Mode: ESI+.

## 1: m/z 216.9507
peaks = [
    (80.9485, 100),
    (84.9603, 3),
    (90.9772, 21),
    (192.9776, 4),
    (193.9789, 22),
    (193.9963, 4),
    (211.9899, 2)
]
Likely inorganic or metal-containing ion. Confidence 0.80. Observed at 34 s.

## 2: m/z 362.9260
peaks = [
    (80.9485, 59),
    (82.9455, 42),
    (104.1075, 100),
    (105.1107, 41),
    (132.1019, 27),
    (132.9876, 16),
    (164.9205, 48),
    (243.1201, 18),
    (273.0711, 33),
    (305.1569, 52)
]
Probably not a sample metabolite as such: salt cluster ion, C5H5O10Na6+. A better scan would help confirm this. Confidence 0.92. Observed at 37 s.

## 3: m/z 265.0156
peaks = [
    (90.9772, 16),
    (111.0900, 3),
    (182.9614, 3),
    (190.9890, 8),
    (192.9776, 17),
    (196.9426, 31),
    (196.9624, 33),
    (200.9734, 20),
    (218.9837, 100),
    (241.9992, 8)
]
Likely metal adduct ion. Confidence 0.66. Observed at 34 s.

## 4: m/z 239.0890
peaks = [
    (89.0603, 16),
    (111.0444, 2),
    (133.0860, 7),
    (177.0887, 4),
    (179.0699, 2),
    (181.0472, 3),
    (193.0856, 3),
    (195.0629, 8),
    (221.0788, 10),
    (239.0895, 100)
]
Likely formula C10H16O5 ([M+Na]+, ion C10H16NaO5+). A better scan would help confirm this. Confidence 0.87. Observed at 41 s.
Peak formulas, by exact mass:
- 89.0603 C4H9O2+
- 111.0444 C6H7O2+
- 177.0887 C9H14NaO2+ loss of CH2O3
- 179.0699 C10H11O3+ loss of H5NaO2
- 181.0472 C7H10NaO4+ loss of C3H6O
- 195.0629 C8H12NaO4+ loss of C2H4O
- 221.0788 C10H14NaO4+ loss of H2O
- 239.0895 C10H16NaO5+ (precursor)

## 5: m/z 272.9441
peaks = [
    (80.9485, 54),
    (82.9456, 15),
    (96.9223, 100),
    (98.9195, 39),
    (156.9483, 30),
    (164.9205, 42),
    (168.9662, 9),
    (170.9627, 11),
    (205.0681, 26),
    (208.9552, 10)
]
Likely inorganic or metal-containing ion. Confidence 0.80. Observed at 36 s.

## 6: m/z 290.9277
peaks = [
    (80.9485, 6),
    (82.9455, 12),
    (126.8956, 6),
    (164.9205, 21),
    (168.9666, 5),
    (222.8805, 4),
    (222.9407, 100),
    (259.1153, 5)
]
Likely inorganic or metal-containing ion. Confidence 0.80. Observed at 36 s.

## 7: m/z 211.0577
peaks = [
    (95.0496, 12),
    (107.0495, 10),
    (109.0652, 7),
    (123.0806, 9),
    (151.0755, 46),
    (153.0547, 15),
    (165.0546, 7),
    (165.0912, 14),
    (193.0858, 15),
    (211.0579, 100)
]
By mass alone: 109.0652 C7H9O+, 95.0496 C6H7O+. Observed at 46 s.

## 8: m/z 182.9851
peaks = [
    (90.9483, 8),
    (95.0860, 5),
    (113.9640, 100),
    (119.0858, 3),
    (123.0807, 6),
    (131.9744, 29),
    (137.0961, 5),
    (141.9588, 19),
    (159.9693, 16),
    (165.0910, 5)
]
Likely inorganic or metal-containing ion. A better scan would help confirm this. Confidence 0.78. Observed at 31 s.

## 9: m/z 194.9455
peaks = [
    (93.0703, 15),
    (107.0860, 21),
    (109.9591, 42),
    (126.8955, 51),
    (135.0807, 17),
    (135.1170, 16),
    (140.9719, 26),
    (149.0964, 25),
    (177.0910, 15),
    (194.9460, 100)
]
Likely inorganic or metal-containing ion. A better scan would help confirm this. Confidence 0.78. Observed at 36 s.

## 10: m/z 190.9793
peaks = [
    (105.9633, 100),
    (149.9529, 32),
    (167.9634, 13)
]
Likely inorganic or metal-containing ion. Confidence 0.80. Observed at 34 s.

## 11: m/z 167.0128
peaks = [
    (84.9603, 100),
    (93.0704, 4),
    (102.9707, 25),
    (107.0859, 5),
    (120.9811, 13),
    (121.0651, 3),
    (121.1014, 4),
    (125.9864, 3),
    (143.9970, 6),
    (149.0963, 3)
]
Likely inorganic or metal-containing ion. Confidence 0.80. Observed at 32 s.

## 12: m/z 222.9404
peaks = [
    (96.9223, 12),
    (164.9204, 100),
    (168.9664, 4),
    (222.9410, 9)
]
Likely inorganic or metal-containing ion. Confidence 0.65. Observed at 35 s.

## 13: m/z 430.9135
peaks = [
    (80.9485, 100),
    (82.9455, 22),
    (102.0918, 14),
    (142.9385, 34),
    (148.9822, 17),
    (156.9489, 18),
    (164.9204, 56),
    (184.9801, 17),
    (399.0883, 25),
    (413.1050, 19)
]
Likely inorganic or metal-containing ion. A better scan would help confirm this. Confidence 0.78. Observed at 37 s.

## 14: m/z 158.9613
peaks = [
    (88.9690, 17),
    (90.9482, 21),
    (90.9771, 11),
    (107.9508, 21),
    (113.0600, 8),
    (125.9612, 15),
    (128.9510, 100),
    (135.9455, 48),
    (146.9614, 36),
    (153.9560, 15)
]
Likely inorganic or metal-containing ion. Confidence 0.80. Observed at 30 s.

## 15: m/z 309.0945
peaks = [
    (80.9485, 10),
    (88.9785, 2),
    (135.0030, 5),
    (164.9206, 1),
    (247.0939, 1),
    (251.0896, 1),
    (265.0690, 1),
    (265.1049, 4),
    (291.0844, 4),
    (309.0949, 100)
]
Mass differences fit H2O to 291.0844, CO2 to 265.1049. Observed at 44 s.

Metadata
Study organism: Lingulodinium
Acquired on: Q Exactive
Study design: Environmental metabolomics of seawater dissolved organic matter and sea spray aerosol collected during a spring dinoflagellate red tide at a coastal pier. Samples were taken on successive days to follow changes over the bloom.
Material: sea spray aerosol (PPL extracted)
Method: positive mode
Setting: coastal pier, red tide bloom
Dataset: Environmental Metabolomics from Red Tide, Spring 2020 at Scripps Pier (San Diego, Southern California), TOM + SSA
